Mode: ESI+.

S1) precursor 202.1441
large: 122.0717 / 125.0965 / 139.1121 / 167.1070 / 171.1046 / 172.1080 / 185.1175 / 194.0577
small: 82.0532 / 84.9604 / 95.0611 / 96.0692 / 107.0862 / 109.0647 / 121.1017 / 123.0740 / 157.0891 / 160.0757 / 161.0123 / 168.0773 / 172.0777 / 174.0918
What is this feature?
The ion is C10H20NO3+. RT = 642 s

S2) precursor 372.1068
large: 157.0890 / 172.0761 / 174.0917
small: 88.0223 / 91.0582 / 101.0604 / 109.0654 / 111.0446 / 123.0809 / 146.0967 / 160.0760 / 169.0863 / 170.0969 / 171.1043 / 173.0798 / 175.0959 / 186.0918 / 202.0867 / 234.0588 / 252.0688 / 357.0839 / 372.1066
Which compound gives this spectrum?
By mass alone: 146.0967 C10H12N+, 123.0809 C8H11O+, 101.0604 C5H9O2+. No confident formula. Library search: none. RT = 644 s

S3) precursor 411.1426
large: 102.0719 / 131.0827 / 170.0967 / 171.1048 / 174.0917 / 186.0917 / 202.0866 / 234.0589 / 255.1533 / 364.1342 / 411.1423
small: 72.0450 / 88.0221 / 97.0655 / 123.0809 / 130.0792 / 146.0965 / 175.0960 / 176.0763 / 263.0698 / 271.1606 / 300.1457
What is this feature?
By mass alone: 146.0965 C10H12N+, 123.0809 C8H11O+, 97.0655 C6H9O+, 72.0450 C3H6NO+. No confident formula. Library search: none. RT = 642 s

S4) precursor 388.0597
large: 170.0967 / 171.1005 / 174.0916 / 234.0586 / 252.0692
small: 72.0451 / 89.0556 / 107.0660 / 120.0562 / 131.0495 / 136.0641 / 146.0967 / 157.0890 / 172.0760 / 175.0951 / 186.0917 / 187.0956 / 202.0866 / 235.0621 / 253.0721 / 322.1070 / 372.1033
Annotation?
By mass alone: 146.0967 C10H12N+. Formula candidates: C17H14N3O6S+, score 0.23. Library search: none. RT = 642 s

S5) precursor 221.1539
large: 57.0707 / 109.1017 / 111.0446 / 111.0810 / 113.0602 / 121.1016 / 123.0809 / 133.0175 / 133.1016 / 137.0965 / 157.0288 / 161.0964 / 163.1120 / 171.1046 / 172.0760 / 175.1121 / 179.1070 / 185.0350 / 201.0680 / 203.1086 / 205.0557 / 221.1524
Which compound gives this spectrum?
The ion is C14H21O2+. Confidence 0.93. RT = 641 s.
Peaks:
221.1524: precursor
179.1070: C11H15O2+ (C3H6 lost)
175.1121: C12H15O+ (C2H6O lost)
163.1120: C11H15O+ (C3H6O lost)
161.0964: C11H13O+ (C3H8O lost)
137.0965: C9H13O+ (C5H8O lost)
133.1016: C10H13+ (C4H8O2 lost)
123.0809: C8H11O+ (C6H10O lost)
121.1016: C9H13+ (C5H8O2 lost)
113.0602: C6H9O2+ (C8H12 lost)
111.0810: C7H11O+ (C7H10O lost)
111.0446: C6H7O2+ (C8H14 lost)
109.1017: C8H13+ (C6H8O2 lost)
57.0707: C4H9+ (C10H12O2 lost)
Chance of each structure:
3,5-Di-tert-butyl-o-benzoquinone, CC(C)(C)C1=CC(=O)C(=O)C(C(C)(C)C)=C1 as [M+H]+, p=0.17
Oxyphyllenodiol a, CC(C)C1CCC(=O)C2=C1C(O)C(C)(O)CC2 as [M+H-H2O]+, p=0.03
something else, p=0.80

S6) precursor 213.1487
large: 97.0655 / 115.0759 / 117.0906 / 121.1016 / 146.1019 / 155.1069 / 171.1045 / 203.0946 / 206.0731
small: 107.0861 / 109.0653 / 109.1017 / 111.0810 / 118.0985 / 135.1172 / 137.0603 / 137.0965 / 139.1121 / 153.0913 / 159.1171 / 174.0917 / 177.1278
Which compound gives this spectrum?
Ion C12H21O3+, likely [M+H]+ of C12H20O3; structure open. Confidence 0.88. RT = 642 s.
Peaks:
177.1278: C12H17O+ (2 H2O lost)
159.1171: C12H15+ (3 H2O lost)
155.1069: C9H15O2+ (C3H6O lost)
153.0913: C9H13O2+ (C3H8O lost)
139.1121: C9H15O+ (C3H6O2 lost)
137.0965: C9H13O+ (C3H8O2 lost)
135.1172: C10H15+ (C2H6O3 lost)
121.1016: C9H13+ (C3H8O3 lost)
115.0759: C6H11O2+ (C6H10O lost)
111.0810: C7H11O+ (C5H10O2 lost)
109.1017: C8H13+ (C4H8O3 lost)
109.0653: C7H9O+ (C5H12O2 lost)
107.0861: C8H11+ (C4H10O3 lost)
97.0655: C6H9O+ (C6H12O2 lost)

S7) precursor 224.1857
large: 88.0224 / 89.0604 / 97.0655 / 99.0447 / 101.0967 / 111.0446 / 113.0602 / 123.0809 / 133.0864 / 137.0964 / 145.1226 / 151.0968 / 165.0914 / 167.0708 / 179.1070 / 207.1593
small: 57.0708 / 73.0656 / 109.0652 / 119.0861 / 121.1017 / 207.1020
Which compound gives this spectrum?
[M+NH4]+ of C10H22O4; best candidate, uncertain: Triethylene glycol monobutyl ether, CCCCOCCOCCOCCO. Confidence 0.56. RT = 642 s.
Peaks:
207.1593: C10H23O4+ (NH3 lost)
151.0968: C6H15O4+ (C4H11N lost)
145.1226: C8H17O2+ (C2H9NO2 lost)
123.0809: C8H11O+ (C2H15NO3 lost)
121.1017: C9H13+ (CH13NO4 lost)
119.0861: C9H11+ (CH15NO4 lost)
113.0602: C6H9O2+ (C4H17NO2 lost)
109.0652: C7H9O+ (C3H17NO3 lost)
101.0967: C6H13O+ (C4H13NO3 lost)
99.0447: C5H7O2+ (C5H19NO2 lost)
97.0655: C6H9O+ (C4H17NO3 lost)
89.0604: C4H9O2+ (C6H17NO2 lost)
73.0656: C4H9O+ (C6H17NO3 lost)
57.0708: C4H9+ (C6H17NO4 lost)
Chance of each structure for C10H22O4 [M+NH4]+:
Triethylene glycol monobutyl ether, CCCCOCCOCCOCCO, p=0.56
something else, p=0.44

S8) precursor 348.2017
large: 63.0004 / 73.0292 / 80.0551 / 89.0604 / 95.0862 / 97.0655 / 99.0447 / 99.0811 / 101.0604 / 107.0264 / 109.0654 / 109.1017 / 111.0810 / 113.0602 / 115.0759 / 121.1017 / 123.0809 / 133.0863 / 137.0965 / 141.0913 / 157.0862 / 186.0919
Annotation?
Formula candidates: C16H30NO7+, score 0.64. Top candidate: [M+NH4]+ of C16H26O7. If C16H30NO7+: fragment formulas: 186.0919 C12H12NO+, 157.0862 C8H13O3+, 141.0913 C8H13O2+, 137.0965 C9H13O+, 133.0863 C6H13O3+, 123.0809 C8H11O+, 121.1017 C9H13+, 115.0759 C6H11O2+, 113.0602 C6H9O2+, 111.0810 C7H11O+, 109.1017 C8H13+, 109.0654 C7H9O+, 101.0604 C5H9O2+, 99.0811 C6H11O+, 99.0447 C5H7O2+, 97.0655 C6H9O+, 95.0862 C7H11+, 89.0604 C4H9O2+, 73.0292 C3H5O2+. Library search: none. RT = 643 s

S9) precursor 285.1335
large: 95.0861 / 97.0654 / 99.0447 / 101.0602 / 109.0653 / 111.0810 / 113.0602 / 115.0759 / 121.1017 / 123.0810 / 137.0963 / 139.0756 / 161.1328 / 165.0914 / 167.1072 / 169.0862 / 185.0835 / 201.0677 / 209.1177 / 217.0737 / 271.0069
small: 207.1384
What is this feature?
Tentative composition C14H21O6+. Confidence 0.88. RT = 642 s.
Peaks:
209.1177: C12H17O3+ (C2H4O3 lost)
207.1384: C13H19O2+ (CH2O4 lost)
169.0862: C9H13O3+ (C5H8O3 lost)
167.1072: C10H15O2+ (C4H6O4 lost)
165.0914: C10H13O2+ (C4H8O4 lost)
161.1328: C12H17+ (C2H4O6 lost)
139.0756: C8H11O2+ (C6H10O4 lost)
137.0963: C9H13O+ (C5H8O5 lost)
123.0810: C8H11O+ (C6H10O5 lost)
121.1017: C9H13+ (C5H8O6 lost)
115.0759: C6H11O2+ (C8H10O4 lost)
113.0602: C6H9O2+ (C8H12O4 lost)
111.0810: C7H11O+ (C7H10O5 lost)
109.0653: C7H9O+ (C7H12O5 lost)
101.0602: C5H9O2+ (C9H12O4 lost)
99.0447: C5H7O2+ (C9H14O4 lost)
97.0654: C6H9O+ (C8H12O5 lost)
95.0861: C7H11+ (C7H10O6 lost)

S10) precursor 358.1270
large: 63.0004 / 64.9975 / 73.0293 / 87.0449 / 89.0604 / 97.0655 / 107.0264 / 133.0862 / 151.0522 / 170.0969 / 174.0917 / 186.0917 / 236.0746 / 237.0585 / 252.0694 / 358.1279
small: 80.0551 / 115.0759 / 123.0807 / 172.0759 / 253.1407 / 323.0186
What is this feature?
By mass alone: 115.0759 C6H11O2+, 97.0655 C6H9O+, 89.0604 C4H9O2+, 87.0449 C4H7O2+, 73.0293 C3H5O2+. Possible markers: 89.0604 (polyethylene glycol unit). Formula candidates: C12H25NO9P+, score 0.49. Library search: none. RT = 642 s

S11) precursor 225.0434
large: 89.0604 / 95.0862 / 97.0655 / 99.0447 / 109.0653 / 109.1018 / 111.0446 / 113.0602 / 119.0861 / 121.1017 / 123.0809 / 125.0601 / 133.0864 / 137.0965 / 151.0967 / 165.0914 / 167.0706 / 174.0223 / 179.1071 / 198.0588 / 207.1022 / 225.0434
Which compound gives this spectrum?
By mass alone: 133.0864 C6H13O3+, 113.0602 C6H9O2+, 111.0446 C6H7O2+, 109.0653 C7H9O+, 99.0447 C5H7O2+, 97.0655 C6H9O+, 89.0604 C4H9O2+. Possible markers: 133.0864 (polyethylene glycol unit), 89.0604 (polyethylene glycol unit). No confident formula. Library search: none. RT = 641 s

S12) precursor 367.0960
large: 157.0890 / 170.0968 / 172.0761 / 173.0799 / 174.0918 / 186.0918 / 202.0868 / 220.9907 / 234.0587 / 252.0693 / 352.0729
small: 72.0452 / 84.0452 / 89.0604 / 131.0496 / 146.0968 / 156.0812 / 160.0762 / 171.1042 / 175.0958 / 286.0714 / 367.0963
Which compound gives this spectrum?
[M+H]+ of C16H18N2O6S; best candidate, uncertain: CN(C)c1cccc2c(S(=O)(=O)NC(CC(=O)O)C(=O)O)cccc12. Confidence 0.52. RT = 644 s.
Peaks:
367.0963: precursor
352.0729: C15H16N2O6S+•
286.0714: C15H12NO5+ (CH7NOS lost)
252.0693: C12H14NO3S+ (C4H5NO3 lost)
234.0587: C12H12NO2S+ (C4H7NO4 lost)
202.0868: C12H12NO2+ (C4H7NO4S lost)
186.0918: C12H12NO+ (C4H7NO5S lost)
172.0761: C11H10NO+ (C5H9NO5S lost)
160.0762: C10H10NO+
157.0890: C11H11N+•
156.0812: C11H10N+
146.0968: C10H12N+
131.0496: C9H7O+
89.0604: C4H9O2+
84.0452: C4H6NO+
72.0452: C3H6NO+
Chance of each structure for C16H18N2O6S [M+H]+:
CN(C)c1cccc2c(S(=O)(=O)NC(CC(=O)O)C(=O)O)cccc12, p=0.52
CN(C)c1cccc2c(S(=O)(=O)N(CC(=O)O)CC(=O)O)cccc12, p=0.06
something else, p=0.42

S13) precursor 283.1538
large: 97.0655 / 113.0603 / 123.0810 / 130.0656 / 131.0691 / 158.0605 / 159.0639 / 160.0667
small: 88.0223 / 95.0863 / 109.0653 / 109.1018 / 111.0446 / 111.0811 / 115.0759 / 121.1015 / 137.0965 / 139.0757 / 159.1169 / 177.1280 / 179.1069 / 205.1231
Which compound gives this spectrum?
Mass differences fit C6H10O4 to 137.0965. By mass alone: 137.0965 C9H13O+, 130.0656 C9H8N+, 123.0810 C8H11O+, 121.1015 C9H13+, 115.0759 C6H11O2+, 113.0603 C6H9O2+, 111.0811 C7H11O+, 111.0446 C6H7O2+, 109.1018 C8H13+, 109.0653 C7H9O+, 97.0655 C6H9O+, 95.0863 C7H11+. Possible markers: 130.0656 (indole methylene). No confident formula. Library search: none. RT = 644 s

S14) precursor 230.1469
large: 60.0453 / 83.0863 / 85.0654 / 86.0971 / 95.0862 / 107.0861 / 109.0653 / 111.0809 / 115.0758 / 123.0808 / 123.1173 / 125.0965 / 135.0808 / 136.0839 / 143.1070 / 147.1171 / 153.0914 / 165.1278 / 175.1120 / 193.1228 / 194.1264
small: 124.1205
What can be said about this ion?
By mass alone: 86.0971 C5H12N+, 60.0453 C2H6NO+. Possible markers: 86.0971 (leucine or isoleucine immonium). No confident formula. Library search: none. RT = 642 s

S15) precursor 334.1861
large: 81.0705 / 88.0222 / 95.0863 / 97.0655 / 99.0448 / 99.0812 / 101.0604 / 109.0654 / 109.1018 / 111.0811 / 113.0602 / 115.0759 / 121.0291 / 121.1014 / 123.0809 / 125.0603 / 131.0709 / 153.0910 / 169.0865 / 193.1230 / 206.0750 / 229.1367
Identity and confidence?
Ion C15H28NO7+, likely [M+NH4]+ of C15H24O7; structure open. Confidence 0.89. RT = 643 s.
Peaks:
193.1230: C12H17O2+ (C3H11NO5 lost)
169.0865: C9H13O3+ (C6H15NO4 lost)
153.0910: C9H13O2+ (C6H15NO5 lost)
131.0709: C6H11O3+
125.0603: C7H9O2+
123.0809: C8H11O+
121.1014: C9H13+
121.0291: C7H5O2+
115.0759: C6H11O2+
113.0602: C6H9O2+
111.0811: C7H11O+
109.1018: C8H13+
109.0654: C7H9O+
101.0604: C5H9O2+
99.0812: C6H11O+
99.0448: C5H7O2+
97.0655: C6H9O+
95.0863: C7H11+
81.0705: C6H9+

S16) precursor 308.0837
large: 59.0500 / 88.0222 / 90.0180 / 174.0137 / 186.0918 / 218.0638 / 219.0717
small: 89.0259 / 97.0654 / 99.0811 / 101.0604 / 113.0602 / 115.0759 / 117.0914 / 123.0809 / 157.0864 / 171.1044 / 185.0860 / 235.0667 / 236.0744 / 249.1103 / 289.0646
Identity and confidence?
By mass alone: 117.0914 C6H13O2+, 99.0811 C6H11O+, 97.0654 C6H9O+, 59.0500 C3H7O+. No confident formula. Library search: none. RT = 643 s

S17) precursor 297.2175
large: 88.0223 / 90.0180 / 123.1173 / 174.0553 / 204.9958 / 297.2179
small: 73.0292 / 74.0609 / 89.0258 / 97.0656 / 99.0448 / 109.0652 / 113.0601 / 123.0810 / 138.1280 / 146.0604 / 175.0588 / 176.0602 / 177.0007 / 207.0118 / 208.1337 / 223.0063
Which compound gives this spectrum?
By mass alone: 138.1280 C9H16N+, 123.1173 C9H15+, 123.0810 C8H11O+, 99.0448 C5H7O2+. No confident formula. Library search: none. RT = 642 s

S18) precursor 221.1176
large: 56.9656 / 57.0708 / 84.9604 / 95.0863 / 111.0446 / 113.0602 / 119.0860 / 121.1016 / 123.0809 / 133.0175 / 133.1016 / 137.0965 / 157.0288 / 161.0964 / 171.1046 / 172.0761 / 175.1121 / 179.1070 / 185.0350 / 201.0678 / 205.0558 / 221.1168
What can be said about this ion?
The ion is C13H17O3+. Confidence 0.96. RT = 641 s.
Peaks:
221.1168: precursor
179.1070: C11H15O2+ (C2H2O lost)
175.1121: C12H15O+ (CH2O2 lost)
161.0964: C11H13O+ (C2H4O2 lost)
137.0965: C9H13O+ (C4H4O2 lost)
133.1016: C10H13+ (C3H4O3 lost)
123.0809: C8H11O+ (C5H6O2 lost)
121.1016: C9H13+ (C4H4O3 lost)
119.0860: C9H11+ (C4H6O3 lost)
113.0602: C6H9O2+ (C7H8O lost)
111.0446: C6H7O2+ (C7H10O lost)
95.0863: C7H11+ (C6H6O3 lost)
57.0708: C4H9+ (C9H8O3 lost)

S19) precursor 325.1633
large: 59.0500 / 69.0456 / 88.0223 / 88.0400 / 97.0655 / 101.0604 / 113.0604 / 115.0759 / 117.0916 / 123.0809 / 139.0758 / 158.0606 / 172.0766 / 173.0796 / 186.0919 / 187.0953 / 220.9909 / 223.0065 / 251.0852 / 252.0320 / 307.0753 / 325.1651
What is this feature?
Ion C15H26NaO6+, likely [M+Na]+ of C15H26O6; structure open. This ion alone may not settle the call. Confidence 0.86. RT = 644 s.
Peaks:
325.1651: precursor
187.0953: C7H16NaO4+ (C8H10O2 lost)
173.0796: C6H14NaO4+ (C9H12O2 lost)
139.0758: C8H11O2+ (C7H15NaO4 lost)
123.0809: C8H11O+
117.0916: C6H13O2+
115.0759: C6H11O2+
113.0604: C6H9O2+
101.0604: C5H9O2+
97.0655: C6H9O+
59.0500: C3H7O+

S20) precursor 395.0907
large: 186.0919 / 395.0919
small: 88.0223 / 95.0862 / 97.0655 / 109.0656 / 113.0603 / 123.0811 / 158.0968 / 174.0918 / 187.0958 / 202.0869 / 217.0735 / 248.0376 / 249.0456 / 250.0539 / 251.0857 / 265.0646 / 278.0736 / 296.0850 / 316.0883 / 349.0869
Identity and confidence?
By mass alone: 158.0968 C11H12N+, 123.0811 C8H11O+, 97.0655 C6H9O+. No confident formula. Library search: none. RT = 644 s

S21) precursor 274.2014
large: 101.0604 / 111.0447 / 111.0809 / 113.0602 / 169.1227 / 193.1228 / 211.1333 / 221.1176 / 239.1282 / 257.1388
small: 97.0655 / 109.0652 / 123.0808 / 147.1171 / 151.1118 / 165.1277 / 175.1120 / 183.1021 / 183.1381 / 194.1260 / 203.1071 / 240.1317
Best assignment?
Tentative composition C14H28NO4+. Confidence 0.81. RT = 642 s.
Peaks:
211.1333: C12H19O3+ (C2H9NO lost)
193.1228: C12H17O2+ (C2H11NO2 lost)
183.1381: C11H19O2+ (C3H9NO2 lost)
175.1120: C12H15O+ (C2H13NO3 lost)
169.1227: C10H17O2+ (C4H11NO2 lost)
165.1277: C11H17O+ (C3H11NO3 lost)
147.1171: C11H15+ (C3H13NO4 lost)
123.0808: C8H11O+ (C6H17NO3 lost)
113.0602: C6H9O2+ (C8H19NO2 lost)
111.0809: C7H11O+ (C7H17NO3 lost)
111.0447: C6H7O2+ (C8H21NO2 lost)
109.0652: C7H9O+ (C7H19NO3 lost)
101.0604: C5H9O2+ (C9H19NO2 lost)
97.0655: C6H9O+ (C8H19NO3 lost)

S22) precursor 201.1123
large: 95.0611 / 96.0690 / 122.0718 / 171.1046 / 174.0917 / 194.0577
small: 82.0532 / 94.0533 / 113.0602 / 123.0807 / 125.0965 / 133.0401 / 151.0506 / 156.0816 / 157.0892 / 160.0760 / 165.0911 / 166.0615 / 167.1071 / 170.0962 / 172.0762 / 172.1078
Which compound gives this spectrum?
Tentative composition C10H17O4+. RT = 643 s

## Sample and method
Source given for the study: environmental samples
Method: amino acid targeted analysis
Material: fracking fluid
Title: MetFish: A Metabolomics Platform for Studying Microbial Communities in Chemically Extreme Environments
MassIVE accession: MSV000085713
